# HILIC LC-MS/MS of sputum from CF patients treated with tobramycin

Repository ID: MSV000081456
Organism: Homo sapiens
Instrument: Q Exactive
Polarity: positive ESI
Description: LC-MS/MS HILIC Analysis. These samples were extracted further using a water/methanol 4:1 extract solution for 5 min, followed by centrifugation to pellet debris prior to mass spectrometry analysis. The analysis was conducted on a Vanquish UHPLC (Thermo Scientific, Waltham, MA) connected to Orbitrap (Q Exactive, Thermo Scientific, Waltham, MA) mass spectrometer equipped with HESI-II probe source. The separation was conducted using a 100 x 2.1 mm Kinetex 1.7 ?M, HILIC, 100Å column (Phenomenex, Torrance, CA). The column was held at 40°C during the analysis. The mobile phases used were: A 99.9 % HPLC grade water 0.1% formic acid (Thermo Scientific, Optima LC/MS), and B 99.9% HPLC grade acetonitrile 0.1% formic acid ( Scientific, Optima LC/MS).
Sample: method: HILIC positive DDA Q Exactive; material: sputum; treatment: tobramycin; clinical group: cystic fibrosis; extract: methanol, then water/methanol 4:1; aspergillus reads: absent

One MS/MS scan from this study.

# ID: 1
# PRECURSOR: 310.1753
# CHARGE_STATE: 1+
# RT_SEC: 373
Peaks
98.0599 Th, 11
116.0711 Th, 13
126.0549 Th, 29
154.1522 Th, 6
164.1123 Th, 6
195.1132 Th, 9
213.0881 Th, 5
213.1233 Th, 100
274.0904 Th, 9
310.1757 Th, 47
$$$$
[M+H]+ of C15H23N3O4; a weak lead is Pro-Pro-Pro, O=C(O)C1CCCN1C(=O)C1CCCN1C(=O)C1CCCN1 or something close to it. This scan alone may not settle the call.
Possible structures for C15H23N3O4 [M+H]+ (probability): Pro-Pro-Pro, O=C(O)C1CCCN1C(=O)C1CCCN1C(=O)C1CCCN1 0.64; not listed 0.36
